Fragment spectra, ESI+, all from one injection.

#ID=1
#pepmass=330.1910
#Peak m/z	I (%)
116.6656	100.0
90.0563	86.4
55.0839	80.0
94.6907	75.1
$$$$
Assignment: Tentative composition C16H28NO6+. This scan alone may not settle the call. Some main peaks are unassigned, so the spectrum may be mixed. The spectrum may be mixed. Retention 3.0 min. CE 30.

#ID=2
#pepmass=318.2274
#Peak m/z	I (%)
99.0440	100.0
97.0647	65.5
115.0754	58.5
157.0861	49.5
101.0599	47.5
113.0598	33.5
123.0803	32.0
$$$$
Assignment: Tentative composition C16H32NO5+. (p = 0.83) The spectrum may be mixed. Retention 3.0 min. CE 30.
Fragment ions: 97.0647 C6H9O+; 99.0440 C5H7O2+; 101.0599 C5H9O2+; 113.0598 C6H9O2+; 115.0754 C6H11O2+; 123.0803 C8H11O+; 157.0861 C8H13O3+

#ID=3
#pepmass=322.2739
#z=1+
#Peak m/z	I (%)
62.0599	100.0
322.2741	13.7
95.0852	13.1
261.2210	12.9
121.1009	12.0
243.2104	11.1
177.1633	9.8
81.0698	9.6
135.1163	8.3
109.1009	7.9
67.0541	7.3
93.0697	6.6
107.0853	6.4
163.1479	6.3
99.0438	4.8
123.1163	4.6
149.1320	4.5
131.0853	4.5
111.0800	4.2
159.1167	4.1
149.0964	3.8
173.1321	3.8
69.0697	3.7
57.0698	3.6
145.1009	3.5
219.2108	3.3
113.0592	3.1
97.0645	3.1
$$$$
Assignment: Tentatively the lipid NAE 18:3 (C20H35NO2, [M+H]+). (p = 0.96). Retention 3.0 min. CE 30.
Fragment ions: 62.0599 C2H8NO+; 67.0541 C5H7+; 81.0698 C6H9+; 93.0697 C7H9+; 95.0852 C7H11+; 99.0438 C5H7O2+; 107.0853 C8H11+; 109.1009 C8H13+; 111.0800 C7H11O+; 121.1009 C9H13+; 123.1163 C9H15+; 131.0853 C10H11+; 135.1163 C10H15+; 149.1320 C11H17+; 159.1167 C12H15+; 163.1479 C12H19+; 177.1633 C13H21+; 243.2104 C18H27+; 261.2210 C18H29O+; 322.2741 precursor

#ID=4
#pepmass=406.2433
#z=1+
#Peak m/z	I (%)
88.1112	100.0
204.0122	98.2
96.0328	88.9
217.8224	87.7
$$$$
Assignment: Ion formula C19H36NO8+; adduct and structure open. This scan alone may not settle the call. Retention 3.0 min. CE 30.

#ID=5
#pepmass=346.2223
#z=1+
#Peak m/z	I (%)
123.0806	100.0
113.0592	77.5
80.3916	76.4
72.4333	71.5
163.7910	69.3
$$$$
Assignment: Tentative composition C17H32NO6+. This scan alone may not settle the call. Some main peaks are unassigned, so the spectrum may be mixed. Retention 3.0 min. CE 30.

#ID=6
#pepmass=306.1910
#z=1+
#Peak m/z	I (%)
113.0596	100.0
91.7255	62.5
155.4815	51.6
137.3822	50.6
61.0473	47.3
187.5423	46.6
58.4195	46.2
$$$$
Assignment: Ion formula C14H28NO6+; adduct and structure open. This scan alone may not settle the call. Some main peaks are unassigned, so the spectrum may be mixed. Retention 3.0 min. CE 30.

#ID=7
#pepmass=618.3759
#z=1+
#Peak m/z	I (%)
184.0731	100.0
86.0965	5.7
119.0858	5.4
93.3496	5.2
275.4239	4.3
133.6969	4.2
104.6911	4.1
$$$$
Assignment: Tentative composition C31H57NO9P+. Retention 3.0 min. CE 30.
Fragment ions: 86.0965 C5H12N+; 119.0858 C9H11+; 184.0731 C5H15NO4P+

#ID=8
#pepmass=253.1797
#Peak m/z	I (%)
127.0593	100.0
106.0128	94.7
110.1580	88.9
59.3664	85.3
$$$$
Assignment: Ion formula C15H25O3+; adduct and structure open. This scan alone may not settle the call. Some main peaks are unassigned, so the spectrum may be mixed. The spectrum may be mixed. Retention 3.0 min. CE 30.

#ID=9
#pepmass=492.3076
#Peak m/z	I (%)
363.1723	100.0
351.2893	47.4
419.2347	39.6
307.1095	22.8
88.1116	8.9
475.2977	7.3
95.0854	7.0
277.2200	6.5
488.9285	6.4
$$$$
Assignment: Fragments with one fitting formula: 95.0854 C7H11+, 88.1116 C5H14N+. Tentative formulas, best first: C24H47NO7P+, score 0.11. The spectrum may be mixed. Retention 3.0 min. CE 30.

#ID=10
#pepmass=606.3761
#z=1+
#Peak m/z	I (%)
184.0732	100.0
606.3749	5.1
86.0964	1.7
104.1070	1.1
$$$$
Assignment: Tentatively the lipid PC 22:2;O (C30H56NO9P, [M+H]+). (p = 0.56). Retention 3.0 min. CE 30.
Fragment ions: 184.0732 C5H15NO4P+; 606.3749 precursor

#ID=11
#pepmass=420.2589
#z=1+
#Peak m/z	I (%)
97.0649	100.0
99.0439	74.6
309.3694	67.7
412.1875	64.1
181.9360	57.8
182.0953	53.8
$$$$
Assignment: Tentative composition C20H38NO8+. This scan alone may not settle the call. (p = 0.83). Retention 3.0 min. CE 30.
Fragment ions: 97.0649 C6H9O+; 99.0439 C5H7O2+; 182.0953 C13H12N+

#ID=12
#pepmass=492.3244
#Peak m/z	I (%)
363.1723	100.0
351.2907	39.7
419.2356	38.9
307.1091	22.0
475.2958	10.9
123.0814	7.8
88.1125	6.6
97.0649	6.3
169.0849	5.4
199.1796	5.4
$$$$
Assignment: Tentative composition C28H47NO4P+. (p = 0.76). Retention 3.0 min. CE 30.
Fragment ions: 97.0649 C6H9O+; 307.1091 C16H20O4P+; 351.2907 C25H37N+•; 363.1723 C20H28O4P+; 475.2958 C28H44O4P+

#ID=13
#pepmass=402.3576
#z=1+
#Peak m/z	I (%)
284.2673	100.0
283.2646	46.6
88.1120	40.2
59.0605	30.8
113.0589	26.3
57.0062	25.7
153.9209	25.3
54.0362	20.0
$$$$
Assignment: Tentative composition C23H48NO4+. This scan alone may not settle the call. Some main peaks are unassigned, so the spectrum may be mixed. Retention 3.0 min. CE 30.

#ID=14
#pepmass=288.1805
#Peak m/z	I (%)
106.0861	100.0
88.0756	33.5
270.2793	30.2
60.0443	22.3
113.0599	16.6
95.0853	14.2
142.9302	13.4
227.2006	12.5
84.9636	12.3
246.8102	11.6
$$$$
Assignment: Tentative composition C14H26NO5+. (p = 0.76) The spectrum may be mixed. Retention 3.0 min. CE 30.
Fragment ions: 60.0443 C2H6NO+; 88.0756 C4H10NO+; 95.0853 C7H11+; 106.0861 C4H12NO2+; 113.0599 C6H9O2+

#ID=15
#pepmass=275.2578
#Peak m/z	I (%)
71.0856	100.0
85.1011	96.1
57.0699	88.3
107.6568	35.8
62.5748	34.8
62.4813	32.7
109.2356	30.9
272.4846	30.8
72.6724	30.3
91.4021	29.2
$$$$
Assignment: C16H35O3+; most likely C16H34O3 as [M+H]+. No structure assigned. (p = 0.98). Retention 3.0 min. CE 30.
Fragment ions: 57.0699 C4H9+; 71.0856 C5H11+; 85.1011 C6H13+

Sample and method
Sample origin: Caenorhabditis elegans
Mass spectrometer: Thermo Orbitrap ID-X Tribrid
Time: day 1 adult
Material: whole worms (day 1 adults)
Method: positive mode lipidomics, C18
Genotype: wild type
Medium: NGM plates with OP50, 51 mM NaCl
Sample: sample source: C.Elegans tissue
Study: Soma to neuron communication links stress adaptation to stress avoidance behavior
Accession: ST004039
